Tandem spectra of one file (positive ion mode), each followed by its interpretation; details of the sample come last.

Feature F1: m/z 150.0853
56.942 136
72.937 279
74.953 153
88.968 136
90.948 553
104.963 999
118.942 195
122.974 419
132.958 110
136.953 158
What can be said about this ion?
Likely inorganic or metal-containing ion. Confidence 0.80. Eluted at 2.2 min.

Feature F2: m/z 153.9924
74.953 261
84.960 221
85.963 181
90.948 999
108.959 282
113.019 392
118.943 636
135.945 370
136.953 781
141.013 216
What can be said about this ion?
Likely inorganic or metal-containing ion. Confidence 0.80. Eluted at 2.3 min.

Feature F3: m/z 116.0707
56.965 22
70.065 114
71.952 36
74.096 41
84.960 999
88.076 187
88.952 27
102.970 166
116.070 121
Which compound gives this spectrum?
Likely formula C5H9NO2 ([M+H]+, ion C5H10NO2+). Much of the strong signal is not assigned to this ion. Eluted at 2.3 min.

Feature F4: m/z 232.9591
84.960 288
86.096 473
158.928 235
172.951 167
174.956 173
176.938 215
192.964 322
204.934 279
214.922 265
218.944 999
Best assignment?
Likely inorganic or metal-containing ion. Confidence 0.80. Eluted at 2.3 min.

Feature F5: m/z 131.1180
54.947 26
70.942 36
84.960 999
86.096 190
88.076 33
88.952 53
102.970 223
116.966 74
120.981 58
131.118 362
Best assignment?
Likely inorganic or metal-containing ion. Confidence 0.80. Eluted at 2.3 min.

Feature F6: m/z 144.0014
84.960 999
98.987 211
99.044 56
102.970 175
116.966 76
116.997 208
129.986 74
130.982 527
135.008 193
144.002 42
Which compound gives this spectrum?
Likely inorganic or metal-containing ion. Confidence 0.80. Eluted at 2.3 min.

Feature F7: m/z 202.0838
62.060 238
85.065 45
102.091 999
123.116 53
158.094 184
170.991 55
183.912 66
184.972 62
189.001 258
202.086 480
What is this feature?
Likely formula C10H13NO2 ([M+Na]+, ion C10H13NNaO2+). Eluted at 2.3 min.

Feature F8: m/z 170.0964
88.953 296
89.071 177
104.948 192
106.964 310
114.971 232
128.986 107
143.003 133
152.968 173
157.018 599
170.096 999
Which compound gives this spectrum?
Tentative composition C12H12N+. Much of the strong signal is not assigned to this ion. Eluted at 2.3 min.

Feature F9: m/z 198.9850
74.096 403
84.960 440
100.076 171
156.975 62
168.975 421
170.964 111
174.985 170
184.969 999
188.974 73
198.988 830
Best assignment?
Likely inorganic or metal-containing ion. Confidence 0.80. Eluted at 2.4 min.

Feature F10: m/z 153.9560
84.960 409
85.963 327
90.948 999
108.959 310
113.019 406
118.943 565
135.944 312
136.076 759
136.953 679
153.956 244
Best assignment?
Likely inorganic or metal-containing ion. Confidence 0.80. Eluted at 2.4 min.

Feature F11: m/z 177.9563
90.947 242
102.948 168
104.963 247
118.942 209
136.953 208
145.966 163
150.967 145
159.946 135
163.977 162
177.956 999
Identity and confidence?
Likely inorganic or metal-containing ion. Confidence 0.80. Eluted at 2.4 min.

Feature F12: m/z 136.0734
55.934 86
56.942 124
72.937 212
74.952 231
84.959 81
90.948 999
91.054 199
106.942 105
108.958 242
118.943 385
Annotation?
Likely inorganic or metal-containing ion. Confidence 0.80. Eluted at 2.4 min.

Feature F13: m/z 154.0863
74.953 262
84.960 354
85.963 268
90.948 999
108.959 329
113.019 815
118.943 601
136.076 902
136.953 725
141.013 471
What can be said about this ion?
Likely formula C8H11NO2 ([M+H]+, ion C8H12NO2+). Much of the strong signal is not assigned to this ion. Eluted at 2.4 min.

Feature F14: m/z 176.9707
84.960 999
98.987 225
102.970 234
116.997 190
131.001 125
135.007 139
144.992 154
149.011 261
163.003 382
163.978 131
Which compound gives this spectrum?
Likely inorganic or metal-containing ion. Confidence 0.80. Eluted at 2.4 min.

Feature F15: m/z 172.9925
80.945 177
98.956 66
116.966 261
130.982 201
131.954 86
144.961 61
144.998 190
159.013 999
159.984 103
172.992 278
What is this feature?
Likely inorganic or metal-containing ion. Confidence 0.80. Eluted at 2.4 min.

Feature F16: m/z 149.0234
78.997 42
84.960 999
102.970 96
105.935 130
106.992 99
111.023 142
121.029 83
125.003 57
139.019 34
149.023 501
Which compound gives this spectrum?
Likely inorganic or metal-containing ion. Confidence 0.80. Eluted at 2.4 min.

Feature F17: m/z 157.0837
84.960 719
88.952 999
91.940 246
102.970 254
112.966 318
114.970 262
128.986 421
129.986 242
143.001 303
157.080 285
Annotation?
Not annotated. Eluted at 2.5 min.

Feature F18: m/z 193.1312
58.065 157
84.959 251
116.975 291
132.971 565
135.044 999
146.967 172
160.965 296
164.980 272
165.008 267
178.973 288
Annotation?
No confident match or formula. Eluted at 2.6 min.

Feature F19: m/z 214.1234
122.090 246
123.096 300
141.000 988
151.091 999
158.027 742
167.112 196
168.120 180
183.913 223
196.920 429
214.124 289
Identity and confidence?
Unassigned. Eluted at 2.6 min.

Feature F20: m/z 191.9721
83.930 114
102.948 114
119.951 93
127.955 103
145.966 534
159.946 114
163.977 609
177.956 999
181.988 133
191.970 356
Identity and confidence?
Likely inorganic or metal-containing ion. Confidence 0.80. Eluted at 2.6 min.

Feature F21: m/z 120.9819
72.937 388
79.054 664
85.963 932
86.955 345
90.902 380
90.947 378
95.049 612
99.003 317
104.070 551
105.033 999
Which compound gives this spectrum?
No confident match or formula. Eluted at 2.6 min.

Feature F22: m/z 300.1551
72.081 282 C4H10N+
84.044 149 C4H6NO+
90.055 617 C3H8NO2+
138.091 49 C8H12NO+
155.118 64 C8H15N2O+
183.113 999 C9H15N2O2+
195.076 41 C9H11N2O3+
211.107 172 C10H15N2O3+ (C3H7NO2 lost)
268.925 82
272.869 38
Identity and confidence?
Likely formula C13H21N3O5 ([M+H]+, ion C13H22N3O5+). Confidence 0.86. Eluted at 2.6 min.
Ranked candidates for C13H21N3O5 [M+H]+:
CC(NC(=O)C(NC(=O)C1CCC(=O)N1)C(C)C)C(=O)O (in silico) (0.12)
COC(=O)CNC(=O)C(NC(=O)C1CCC(=O)N1)C(C)C (in silico) (0.05)
something else (0.83)

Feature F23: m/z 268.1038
136.062 999 C5H6N5+ protonated adenine
137.045 246 C5H5N4O+
268.103 112 precursor
Identity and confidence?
[M+H]+ of C10H13N5O4, probably Adenosine, Nc1ncnc2c1ncn2C1OC(CO)C(O)C1O. Likely class: Purine nucleosides. Confidence 0.76. Eluted at 2.7 min.
Ranked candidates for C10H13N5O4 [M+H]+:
Adenosine, Nc1ncnc2c1ncn2C1OC(CO)C(O)C1O (0.76)
something else (0.24)

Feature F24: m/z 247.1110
70.065 999 C4H8N+
72.081 59 C4H10N+
84.960 56
182.907 41
184.913 27
200.917 52
219.092 27
228.910 121
232.929 73
247.112 525 precursor
Which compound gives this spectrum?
Likely formula C10H18N2O3S ([M+H]+, ion C10H19N2O3S+). Likely class: Carboxylic acids and derivatives. Confidence 0.87. Eluted at 2.7 min.
Ranked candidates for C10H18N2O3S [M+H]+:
Prolyl-Methionine, CSCCC(NC(=O)C1CCCN1)C(=O)O (0.21)
something else (0.79)

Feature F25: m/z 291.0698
84.960 59
159.028 999 C5H4N4NaO+
218.868 67
248.893 29
248.948 130
260.987 48
261.889 95
277.921 73
279.899 31
291.067 152 precursor
Identity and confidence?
Tentative composition C10H12N4NaO5+. This spectrum alone may not be enough to confirm it. Confidence 0.65. Eluted at 2.8 min.
Ranked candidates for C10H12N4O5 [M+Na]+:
Inosine, O=c1nc[nH]c2c1ncn2C1OC(CO)C(O)C1O (0.43)
something else (0.57)

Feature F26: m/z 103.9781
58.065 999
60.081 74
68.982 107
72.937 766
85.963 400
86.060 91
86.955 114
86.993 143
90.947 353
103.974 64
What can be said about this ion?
Not annotated. Eluted at 2.8 min.

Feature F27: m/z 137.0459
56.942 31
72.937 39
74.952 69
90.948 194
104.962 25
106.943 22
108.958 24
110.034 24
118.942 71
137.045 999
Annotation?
Tentative composition C5H5N4O+. Eluted at 2.8 min.

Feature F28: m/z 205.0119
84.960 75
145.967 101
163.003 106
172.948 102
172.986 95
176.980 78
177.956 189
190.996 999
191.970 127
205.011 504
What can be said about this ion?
Likely inorganic or metal-containing ion. Confidence 0.80. Eluted at 2.8 min.

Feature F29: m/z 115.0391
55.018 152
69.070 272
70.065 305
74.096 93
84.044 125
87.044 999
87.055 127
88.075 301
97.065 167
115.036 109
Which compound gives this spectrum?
Neutral losses: CO to 87.044, C2H4O2 to 55.018. Eluted at 2.8 min.

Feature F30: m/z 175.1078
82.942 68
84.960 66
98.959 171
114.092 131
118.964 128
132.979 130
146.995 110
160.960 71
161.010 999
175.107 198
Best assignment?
Unknown. Eluted at 2.8 min.

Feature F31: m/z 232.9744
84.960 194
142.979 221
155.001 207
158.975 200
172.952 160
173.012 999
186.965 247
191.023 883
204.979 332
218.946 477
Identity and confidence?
Likely inorganic or metal-containing ion. Confidence 0.65. Eluted at 2.8 min.

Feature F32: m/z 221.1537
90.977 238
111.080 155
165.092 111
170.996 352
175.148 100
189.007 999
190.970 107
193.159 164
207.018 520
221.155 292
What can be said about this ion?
Tentative composition C14H21O2+. This spectrum alone may not be enough to confirm it. Much of the strong signal is not assigned to this ion. Eluted at 2.8 min.

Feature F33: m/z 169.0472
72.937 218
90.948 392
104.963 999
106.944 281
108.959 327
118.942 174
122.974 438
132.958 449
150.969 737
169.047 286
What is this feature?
Likely inorganic or metal-containing ion. Confidence 0.80. Eluted at 2.9 min.

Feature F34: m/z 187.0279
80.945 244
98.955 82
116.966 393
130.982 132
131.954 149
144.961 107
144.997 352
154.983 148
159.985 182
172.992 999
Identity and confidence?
Likely inorganic or metal-containing ion. Confidence 0.80. Eluted at 2.9 min.

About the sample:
Organism: Mus musculus
Mass spectrometer: Q Exactive HF
This injection: material: pancreatic islets
Title: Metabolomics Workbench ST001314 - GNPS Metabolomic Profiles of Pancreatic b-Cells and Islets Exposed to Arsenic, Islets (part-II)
